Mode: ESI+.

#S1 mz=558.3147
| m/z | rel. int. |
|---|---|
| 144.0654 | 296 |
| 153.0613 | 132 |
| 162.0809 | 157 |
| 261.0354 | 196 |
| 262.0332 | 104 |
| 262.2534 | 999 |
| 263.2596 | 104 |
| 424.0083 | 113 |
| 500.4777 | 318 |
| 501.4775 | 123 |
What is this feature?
Small ions: 144.0654 C6H10NO3+. No confident formula. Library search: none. RT = 661 s

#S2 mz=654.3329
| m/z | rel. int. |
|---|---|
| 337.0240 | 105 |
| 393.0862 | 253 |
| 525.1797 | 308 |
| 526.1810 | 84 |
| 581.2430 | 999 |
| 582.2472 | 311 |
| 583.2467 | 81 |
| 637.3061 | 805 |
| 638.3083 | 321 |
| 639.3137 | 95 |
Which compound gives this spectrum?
Losses from the precursor: NH3 to 637.3061. Ion formula probably C33H54NO8P2+. This spectrum alone may not be enough to confirm it. (p = 0.60). RT = 662 s.
Candidates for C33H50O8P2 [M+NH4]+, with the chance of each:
- 0.30 CC(C)(C)c1ccc(OP2(=O)OCC3(CO2)COP(=O)(Oc2ccc(C(C)(C)C)cc2C(C)(C)C)OC3)c(C(C)(C)C)c1
- 0.70 something else

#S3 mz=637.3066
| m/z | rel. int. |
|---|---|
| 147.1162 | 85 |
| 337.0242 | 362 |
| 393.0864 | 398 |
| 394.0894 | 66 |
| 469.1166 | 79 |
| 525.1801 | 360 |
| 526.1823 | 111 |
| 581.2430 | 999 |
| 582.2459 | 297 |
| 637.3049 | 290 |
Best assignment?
Losses from the precursor: C4H8 to 581.2430. Fragments: 581.2430 C29H43O8P2+, 525.1801 C25H35O8P2+, 393.0864 C15H23O8P2+, 147.1162 C11H15+. Ion formula probably C33H51O8P2+. (p = 0.58). RT = 663 s.
Candidates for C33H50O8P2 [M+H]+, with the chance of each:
- 0.47 CC(C)(C)c1ccc(OP2(=O)OCC3(CO2)COP(=O)(Oc2ccc(C(C)(C)C)cc2C(C)(C)C)OC3)c(C(C)(C)C)c1
- 0.53 something else

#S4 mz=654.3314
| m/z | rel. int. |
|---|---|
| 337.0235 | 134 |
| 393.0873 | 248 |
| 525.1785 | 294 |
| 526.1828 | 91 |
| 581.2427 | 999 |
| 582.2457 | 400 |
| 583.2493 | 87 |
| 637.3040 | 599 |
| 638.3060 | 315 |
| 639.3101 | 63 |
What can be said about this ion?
Losses from the precursor: NH3 to 637.3040. Ion formula probably C33H54NO8P2+. This spectrum alone may not be enough to confirm it. (p = 0.62). RT = 664 s.
Candidates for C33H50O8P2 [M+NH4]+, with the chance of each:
- 0.30 CC(C)(C)c1ccc(OP2(=O)OCC3(CO2)COP(=O)(Oc2ccc(C(C)(C)C)cc2C(C)(C)C)OC3)c(C(C)(C)C)c1
- 0.70 something else

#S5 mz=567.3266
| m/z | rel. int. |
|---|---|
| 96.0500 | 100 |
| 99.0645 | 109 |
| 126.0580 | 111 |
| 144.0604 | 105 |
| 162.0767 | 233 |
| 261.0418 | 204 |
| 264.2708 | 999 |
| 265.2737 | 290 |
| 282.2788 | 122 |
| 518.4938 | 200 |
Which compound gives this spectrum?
No confident formula. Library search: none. RT = 672 s

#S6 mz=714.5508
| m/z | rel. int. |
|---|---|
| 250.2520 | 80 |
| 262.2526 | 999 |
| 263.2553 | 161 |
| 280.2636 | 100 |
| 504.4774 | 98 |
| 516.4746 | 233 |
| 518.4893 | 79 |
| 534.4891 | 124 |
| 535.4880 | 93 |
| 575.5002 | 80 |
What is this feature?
Losses from the precursor: C6H12O6 to 534.4891. Fragment formulas: 535.4880 C38H63O+, 534.4891 C34H64NO3+, 504.4774 C33H62NO2+, 280.2636 C18H34NO+, 262.2526 C18H32N+, 250.2520 C17H32N+. A weak lead: HexCer 34:2;O3, C40H75NO9, [M+H]+. (p = 0.52). RT = 748 s

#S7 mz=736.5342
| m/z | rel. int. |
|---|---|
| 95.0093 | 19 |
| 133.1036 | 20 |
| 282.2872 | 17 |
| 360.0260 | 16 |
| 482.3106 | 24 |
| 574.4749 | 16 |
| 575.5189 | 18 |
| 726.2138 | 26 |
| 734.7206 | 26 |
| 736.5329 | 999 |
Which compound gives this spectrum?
Ion formula probably C40H75NNaO9+. Another ion of the same compound would help confirm this. RT = 750 s

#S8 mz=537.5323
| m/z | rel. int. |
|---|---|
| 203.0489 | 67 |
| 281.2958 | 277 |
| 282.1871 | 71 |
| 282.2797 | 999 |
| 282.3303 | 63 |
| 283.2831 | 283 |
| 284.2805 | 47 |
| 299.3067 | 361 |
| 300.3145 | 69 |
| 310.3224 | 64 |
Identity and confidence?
Tentatively N-[2-(hexadecanoylamino)ethyl]hexadecanamide, CCCCCCCCCCCCCCCC(=O)NCCNC(=O)CCCCCCCCCCCCCCC or a related isomer (C34H68N2O2, [M+H]+). Likely class: Fatty Acyls. (p = 0.64). RT = 759 s.
Candidates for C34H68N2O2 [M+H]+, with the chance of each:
- 0.64 N-[2-(hexadecanoylamino)ethyl]hexadecanamide, CCCCCCCCCCCCCCCC(=O)NCCNC(=O)CCCCCCCCCCCCCCC
- 0.36 something else

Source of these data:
Organism: Solanum tuberosum
Instrument: maXis Impact
Method: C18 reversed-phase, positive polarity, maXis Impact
Strain: Russet Burbank
Treatment: Steamed
Material: potato tuber
Flesh color: White
Data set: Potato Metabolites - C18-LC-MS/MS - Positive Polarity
Tags: Potato metabolites
MassIVE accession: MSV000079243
